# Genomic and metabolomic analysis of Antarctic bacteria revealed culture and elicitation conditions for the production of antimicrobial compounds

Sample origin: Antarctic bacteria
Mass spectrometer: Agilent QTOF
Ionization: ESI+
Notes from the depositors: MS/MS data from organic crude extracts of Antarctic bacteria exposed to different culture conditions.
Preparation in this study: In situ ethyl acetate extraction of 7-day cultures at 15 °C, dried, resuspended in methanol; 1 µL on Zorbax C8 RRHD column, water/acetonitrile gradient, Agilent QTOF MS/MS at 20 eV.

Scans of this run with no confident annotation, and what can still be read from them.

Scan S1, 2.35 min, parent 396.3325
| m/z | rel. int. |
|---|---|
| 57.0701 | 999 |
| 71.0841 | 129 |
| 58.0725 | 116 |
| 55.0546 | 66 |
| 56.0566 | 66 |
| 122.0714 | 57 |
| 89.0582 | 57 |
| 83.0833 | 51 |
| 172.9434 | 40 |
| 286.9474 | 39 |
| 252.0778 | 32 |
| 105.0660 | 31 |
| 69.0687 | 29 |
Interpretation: Best ion formula, uncertain: C20H46NO6+.
Peak assignments: 89.0582 C4H9O2+; 71.0841 C5H11+; 57.0701 C4H9+; 55.0546 C4H7+
Possible structures for C20H42O6 [M+NH4]+ (probability): 2-[2-[2-[2-(2-decoxyethoxy)ethoxy]ethoxy]ethoxy]ethanol, CCCCCCCCCCOCCOCCOCCOCCOCCO (16%); CCCCC(CC)CCCOCCOCCOCCOCCOCCO (6%); CCCCCCC(C)CCOCCOCCOCCOCCOCCO (4%); something else (74%)

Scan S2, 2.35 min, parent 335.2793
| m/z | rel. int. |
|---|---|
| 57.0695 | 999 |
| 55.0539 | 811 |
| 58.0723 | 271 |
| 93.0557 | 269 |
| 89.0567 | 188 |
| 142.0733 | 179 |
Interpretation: Best ion formula, uncertain: C18H39O5+.
Peak assignments: 93.0557 C3H9O3+; 57.0695 C4H9+; 55.0539 C4H7+
Possible structures for C18H38O5 [M+H]+ (probability): 2-[2-[2-(2-decoxyethoxy)ethoxy]ethoxy]ethanol, CCCCCCCCCCOCCOCCOCCOCCO (14%); something else (86%)

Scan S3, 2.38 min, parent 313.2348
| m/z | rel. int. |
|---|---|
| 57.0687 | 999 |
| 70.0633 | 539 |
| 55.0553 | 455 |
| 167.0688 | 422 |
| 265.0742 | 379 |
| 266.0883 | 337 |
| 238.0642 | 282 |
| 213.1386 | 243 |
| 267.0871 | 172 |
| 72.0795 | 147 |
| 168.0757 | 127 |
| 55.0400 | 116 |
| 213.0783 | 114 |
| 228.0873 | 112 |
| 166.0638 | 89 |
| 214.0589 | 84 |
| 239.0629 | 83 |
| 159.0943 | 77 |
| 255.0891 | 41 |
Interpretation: Fragments with one fitting formula: 72.0795 C4H10N+, 70.0633 C4H8N+, 57.0687 C4H9+, 55.0553 C4H7+. Possible markers: 70.0633 (proline immonium).

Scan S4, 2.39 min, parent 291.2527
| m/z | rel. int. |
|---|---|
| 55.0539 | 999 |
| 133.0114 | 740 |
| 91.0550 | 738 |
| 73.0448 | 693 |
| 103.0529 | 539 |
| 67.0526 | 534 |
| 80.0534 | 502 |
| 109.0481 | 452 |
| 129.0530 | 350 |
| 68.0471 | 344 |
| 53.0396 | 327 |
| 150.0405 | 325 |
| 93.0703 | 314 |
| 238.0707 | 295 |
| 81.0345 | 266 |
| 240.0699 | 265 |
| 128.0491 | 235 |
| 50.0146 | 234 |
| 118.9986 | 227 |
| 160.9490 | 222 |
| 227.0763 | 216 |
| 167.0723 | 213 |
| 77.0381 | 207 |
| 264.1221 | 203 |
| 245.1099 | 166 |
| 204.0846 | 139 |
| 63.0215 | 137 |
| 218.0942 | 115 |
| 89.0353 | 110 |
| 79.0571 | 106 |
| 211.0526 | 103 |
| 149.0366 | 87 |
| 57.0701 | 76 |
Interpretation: Best ion formula, uncertain: C16H35O4+. This scan alone may not settle the call. Much of the strong signal is not assigned to this ion.

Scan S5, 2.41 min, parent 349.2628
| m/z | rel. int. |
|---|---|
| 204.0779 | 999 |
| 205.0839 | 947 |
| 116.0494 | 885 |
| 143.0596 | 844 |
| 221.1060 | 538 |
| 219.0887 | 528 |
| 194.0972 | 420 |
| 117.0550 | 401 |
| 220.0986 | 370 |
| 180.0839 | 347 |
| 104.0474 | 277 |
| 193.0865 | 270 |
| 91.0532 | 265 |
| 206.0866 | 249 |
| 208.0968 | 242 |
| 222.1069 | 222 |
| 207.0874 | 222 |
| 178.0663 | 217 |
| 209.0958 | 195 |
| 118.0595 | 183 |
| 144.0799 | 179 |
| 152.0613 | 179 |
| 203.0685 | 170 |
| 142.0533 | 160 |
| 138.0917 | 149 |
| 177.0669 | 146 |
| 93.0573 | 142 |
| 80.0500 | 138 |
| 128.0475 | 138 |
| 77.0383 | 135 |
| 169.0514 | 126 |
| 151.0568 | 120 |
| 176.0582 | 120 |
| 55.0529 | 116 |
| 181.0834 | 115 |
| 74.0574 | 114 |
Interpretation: Ion C24H33N2+, likely [M+H]+ of C24H32N2; structure open. Much of the strong signal is not assigned to this ion.

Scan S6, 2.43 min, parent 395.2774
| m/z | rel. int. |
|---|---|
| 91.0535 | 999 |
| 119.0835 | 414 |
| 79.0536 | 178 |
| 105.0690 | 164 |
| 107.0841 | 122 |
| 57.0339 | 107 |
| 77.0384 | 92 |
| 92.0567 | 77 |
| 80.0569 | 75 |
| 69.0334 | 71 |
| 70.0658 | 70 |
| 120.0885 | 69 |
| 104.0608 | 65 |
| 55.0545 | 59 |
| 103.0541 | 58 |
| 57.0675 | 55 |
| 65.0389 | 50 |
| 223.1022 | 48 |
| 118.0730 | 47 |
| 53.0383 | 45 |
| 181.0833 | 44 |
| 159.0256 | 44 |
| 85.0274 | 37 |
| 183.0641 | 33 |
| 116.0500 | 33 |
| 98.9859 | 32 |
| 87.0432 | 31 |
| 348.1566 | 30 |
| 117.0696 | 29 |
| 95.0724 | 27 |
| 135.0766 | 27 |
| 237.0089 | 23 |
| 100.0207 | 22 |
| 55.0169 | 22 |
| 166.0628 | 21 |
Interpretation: Ion C23H39O5+, likely [M+H]+ of C23H38O5; structure open. This scan alone may not settle the call.
Peak assignments: 119.0835 C9H11+; 107.0841 C8H11+; 105.0690 C8H9+; 103.0541 C8H7+; 91.0535 C7H7+; 79.0536 C6H7+; 77.0384 C6H5+; 69.0334 C4H5O+; 65.0389 C5H5+; 57.0339 C3H5O+; 55.0545 C4H7+; 53.0383 C4H5+
Possible structures for C23H38O5 [M+H]+ (probability): Gemeprost, CCCCC(C)(C)C(O)C=CC1C(O)CC(=O)C1CCCCC=CC(=O)OC (18%); something else (82%)

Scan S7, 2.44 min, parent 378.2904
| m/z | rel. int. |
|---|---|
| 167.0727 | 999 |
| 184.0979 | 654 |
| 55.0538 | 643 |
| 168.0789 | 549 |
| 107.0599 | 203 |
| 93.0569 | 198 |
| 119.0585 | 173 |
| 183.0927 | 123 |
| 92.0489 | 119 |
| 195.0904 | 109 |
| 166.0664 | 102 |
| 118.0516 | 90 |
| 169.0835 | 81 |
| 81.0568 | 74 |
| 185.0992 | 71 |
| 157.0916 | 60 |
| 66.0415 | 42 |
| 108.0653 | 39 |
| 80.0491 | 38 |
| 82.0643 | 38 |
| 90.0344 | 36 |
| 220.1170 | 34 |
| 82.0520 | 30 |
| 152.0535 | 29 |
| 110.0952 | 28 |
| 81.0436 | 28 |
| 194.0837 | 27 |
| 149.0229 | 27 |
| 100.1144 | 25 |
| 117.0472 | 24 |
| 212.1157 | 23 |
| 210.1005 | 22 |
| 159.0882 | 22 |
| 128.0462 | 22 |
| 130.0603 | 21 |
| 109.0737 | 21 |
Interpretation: Fragments with one fitting formula: 55.0538 C4H7+. Candidate ion formulas, none certain: C25H36N3+ (score 0.12, explains 81%).

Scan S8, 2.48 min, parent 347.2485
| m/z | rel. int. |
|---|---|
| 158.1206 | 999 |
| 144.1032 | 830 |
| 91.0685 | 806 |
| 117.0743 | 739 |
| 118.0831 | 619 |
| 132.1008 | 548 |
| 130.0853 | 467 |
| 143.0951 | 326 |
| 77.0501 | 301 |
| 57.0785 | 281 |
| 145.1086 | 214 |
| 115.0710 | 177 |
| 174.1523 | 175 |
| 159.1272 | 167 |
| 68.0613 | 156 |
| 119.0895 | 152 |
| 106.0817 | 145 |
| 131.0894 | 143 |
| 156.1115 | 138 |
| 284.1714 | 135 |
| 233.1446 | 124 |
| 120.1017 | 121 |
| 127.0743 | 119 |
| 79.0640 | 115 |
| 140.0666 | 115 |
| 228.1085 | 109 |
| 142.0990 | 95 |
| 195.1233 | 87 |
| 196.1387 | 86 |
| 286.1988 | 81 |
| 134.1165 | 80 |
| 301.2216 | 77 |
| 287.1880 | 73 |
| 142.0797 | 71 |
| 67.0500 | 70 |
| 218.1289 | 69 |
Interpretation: Fragments with one fitting formula: 134.1165 C6H16NO2+, 120.1017 C5H14NO2+.

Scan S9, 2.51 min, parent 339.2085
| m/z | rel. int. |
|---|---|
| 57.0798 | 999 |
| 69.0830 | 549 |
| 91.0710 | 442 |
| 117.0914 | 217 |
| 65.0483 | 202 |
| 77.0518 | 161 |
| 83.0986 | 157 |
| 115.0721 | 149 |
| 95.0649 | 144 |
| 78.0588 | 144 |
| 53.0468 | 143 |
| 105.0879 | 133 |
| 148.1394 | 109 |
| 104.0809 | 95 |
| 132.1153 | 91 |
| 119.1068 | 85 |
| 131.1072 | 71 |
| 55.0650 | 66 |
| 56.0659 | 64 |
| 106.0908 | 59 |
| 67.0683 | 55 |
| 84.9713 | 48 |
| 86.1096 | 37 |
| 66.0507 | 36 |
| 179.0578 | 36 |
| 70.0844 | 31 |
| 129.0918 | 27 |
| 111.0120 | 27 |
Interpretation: Best ion formula, uncertain: C21H27N2O2+. This scan alone may not settle the call. Much of the strong signal is not assigned to this ion.

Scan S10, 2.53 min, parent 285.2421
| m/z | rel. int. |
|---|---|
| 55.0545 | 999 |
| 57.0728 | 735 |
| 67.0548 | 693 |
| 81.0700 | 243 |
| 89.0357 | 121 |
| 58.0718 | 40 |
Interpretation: Best ion formula, uncertain: C17H33O3+.
Peak assignments: 81.0700 C6H9+; 67.0548 C5H7+; 55.0545 C4H7+

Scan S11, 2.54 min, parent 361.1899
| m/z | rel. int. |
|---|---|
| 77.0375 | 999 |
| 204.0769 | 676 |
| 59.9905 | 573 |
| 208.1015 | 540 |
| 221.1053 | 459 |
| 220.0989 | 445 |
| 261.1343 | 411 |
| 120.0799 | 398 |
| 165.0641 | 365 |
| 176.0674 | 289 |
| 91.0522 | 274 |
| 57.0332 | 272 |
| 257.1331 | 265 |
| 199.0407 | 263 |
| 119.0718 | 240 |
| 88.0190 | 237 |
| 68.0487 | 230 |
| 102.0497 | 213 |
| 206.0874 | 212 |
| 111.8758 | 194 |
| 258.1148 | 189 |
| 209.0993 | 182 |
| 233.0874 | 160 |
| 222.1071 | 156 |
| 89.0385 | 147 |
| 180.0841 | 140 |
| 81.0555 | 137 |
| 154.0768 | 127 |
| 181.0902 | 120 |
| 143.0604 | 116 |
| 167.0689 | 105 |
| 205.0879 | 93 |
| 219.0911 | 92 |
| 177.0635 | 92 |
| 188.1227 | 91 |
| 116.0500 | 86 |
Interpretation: Best ion formula, uncertain: C21H26N2NaO2+. This ion alone may not settle the call.
Peak assignments: 261.1343 C16H18N2Na+; 257.1331 C20H17+; 219.0911 C15H11N2+; 204.0769 C13H11NNa+; 176.0674 C8H11NNaO2+; 143.0604 C9H7N2+; 120.0799 C8H10N+; 116.0500 C8H6N+; 89.0385 C7H5+; 68.0487 C4H6N+; 57.0332 C3H5O+

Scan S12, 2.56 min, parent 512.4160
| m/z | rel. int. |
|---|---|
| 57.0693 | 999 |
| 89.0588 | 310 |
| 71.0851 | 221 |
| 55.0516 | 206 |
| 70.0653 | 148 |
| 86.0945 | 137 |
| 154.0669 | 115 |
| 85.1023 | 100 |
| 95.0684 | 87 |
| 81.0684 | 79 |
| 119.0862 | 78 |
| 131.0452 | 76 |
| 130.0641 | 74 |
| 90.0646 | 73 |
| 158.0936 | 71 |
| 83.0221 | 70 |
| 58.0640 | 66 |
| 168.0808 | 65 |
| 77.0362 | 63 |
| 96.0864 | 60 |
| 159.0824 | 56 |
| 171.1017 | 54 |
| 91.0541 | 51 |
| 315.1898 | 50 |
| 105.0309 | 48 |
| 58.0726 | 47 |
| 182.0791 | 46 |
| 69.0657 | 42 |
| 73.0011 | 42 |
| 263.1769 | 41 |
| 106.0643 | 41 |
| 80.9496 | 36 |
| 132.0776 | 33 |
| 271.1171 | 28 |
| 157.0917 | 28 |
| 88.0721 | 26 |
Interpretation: Ion C26H58NO8+, likely [M+NH4]+ of C26H54O8; structure open. Class: Organooxygen compounds. This scan alone may not settle the call.
Peak assignments: 182.0791 C9H12NO3+; 171.1017 C9H15O3+; 119.0862 C9H11+; 91.0541 C7H7+; 89.0588 C4H9O2+; 85.1023 C6H13+; 81.0684 C6H9+; 71.0851 C5H11+; 57.0693 C4H9+
Possible structures for C26H54O8 [M+NH4]+ (probability): Dodecylheptaglycol, CCCCCCCCCCCCOCCOCCOCCOCCOCCOCCOCCO (39%); something else (61%)

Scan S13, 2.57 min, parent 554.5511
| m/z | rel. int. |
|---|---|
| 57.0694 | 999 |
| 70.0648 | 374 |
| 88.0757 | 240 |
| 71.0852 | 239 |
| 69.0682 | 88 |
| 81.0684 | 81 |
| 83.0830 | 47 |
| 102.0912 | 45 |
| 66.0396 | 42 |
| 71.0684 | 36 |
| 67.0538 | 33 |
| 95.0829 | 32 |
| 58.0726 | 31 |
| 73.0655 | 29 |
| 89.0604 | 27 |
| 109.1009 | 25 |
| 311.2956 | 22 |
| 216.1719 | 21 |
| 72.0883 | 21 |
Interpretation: Best ion formula, uncertain: C35H72NO3+.
Peak assignments: 81.0684 C6H9+; 71.0852 C5H11+; 69.0682 C5H9+; 57.0694 C4H9+

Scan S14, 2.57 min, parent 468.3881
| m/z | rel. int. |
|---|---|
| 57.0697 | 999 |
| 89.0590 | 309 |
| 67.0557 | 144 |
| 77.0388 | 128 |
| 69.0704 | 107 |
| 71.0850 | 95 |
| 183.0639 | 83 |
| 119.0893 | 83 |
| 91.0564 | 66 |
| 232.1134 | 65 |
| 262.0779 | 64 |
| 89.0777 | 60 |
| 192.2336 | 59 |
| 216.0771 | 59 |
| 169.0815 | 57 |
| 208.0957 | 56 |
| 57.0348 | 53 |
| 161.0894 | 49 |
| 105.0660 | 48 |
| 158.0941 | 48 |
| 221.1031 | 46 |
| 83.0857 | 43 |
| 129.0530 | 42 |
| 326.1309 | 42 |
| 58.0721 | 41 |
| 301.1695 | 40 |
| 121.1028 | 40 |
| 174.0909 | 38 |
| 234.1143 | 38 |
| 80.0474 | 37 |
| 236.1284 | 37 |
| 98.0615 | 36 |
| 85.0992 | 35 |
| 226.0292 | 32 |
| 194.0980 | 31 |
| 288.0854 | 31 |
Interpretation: Best ion formula, uncertain: C24H54NO7+.
Peak assignments: 221.1031 C9H17O6+; 129.0530 C6H9O3+; 83.0857 C6H11+; 77.0388 C6H5+; 71.0850 C5H11+; 69.0704 C5H9+; 57.0697 C4H9+; 57.0348 C3H5O+
Possible structures for C24H50O7 [M+NH4]+ (probability): Hexaethylene glycol monododecyl ether, CCCCCCCCCCCCOCCOCCOCCOCCOCCOCCO (48%); something else (52%)

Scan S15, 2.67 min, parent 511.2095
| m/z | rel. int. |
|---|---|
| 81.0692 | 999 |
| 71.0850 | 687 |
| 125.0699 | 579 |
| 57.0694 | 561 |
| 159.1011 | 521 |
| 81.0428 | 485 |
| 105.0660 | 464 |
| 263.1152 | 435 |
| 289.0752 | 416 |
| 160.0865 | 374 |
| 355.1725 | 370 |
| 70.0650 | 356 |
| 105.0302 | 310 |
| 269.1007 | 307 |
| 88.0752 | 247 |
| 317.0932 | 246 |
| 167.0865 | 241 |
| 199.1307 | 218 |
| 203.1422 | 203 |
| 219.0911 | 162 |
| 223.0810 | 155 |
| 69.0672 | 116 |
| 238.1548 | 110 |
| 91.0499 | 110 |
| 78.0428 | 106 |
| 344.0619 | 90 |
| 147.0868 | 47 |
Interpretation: Fragments with one fitting formula: 88.0752 C4H10NO+, 71.0850 C5H11+, 70.0650 C4H8N+, 57.0694 C4H9+. Possible markers: 70.0650 (proline immonium).

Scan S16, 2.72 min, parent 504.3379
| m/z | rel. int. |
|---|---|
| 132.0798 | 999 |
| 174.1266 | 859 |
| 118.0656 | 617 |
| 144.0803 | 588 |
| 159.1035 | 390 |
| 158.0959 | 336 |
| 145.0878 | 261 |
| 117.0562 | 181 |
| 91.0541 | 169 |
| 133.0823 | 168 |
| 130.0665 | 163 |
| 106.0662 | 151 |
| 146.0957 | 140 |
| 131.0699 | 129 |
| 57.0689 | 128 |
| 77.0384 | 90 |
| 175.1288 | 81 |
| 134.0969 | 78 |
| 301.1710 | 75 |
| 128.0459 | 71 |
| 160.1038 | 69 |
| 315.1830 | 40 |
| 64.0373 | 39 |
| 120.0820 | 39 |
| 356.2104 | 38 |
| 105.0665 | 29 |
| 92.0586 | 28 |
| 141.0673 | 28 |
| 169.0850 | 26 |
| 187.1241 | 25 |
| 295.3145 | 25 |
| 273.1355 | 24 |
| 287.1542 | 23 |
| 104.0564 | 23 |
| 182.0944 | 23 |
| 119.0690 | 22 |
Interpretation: Fragments with one fitting formula: 118.0656 C8H8N+, 91.0541 C7H7+, 57.0689 C4H9+. Possible markers: 91.0541 (benzyl or tropylium).
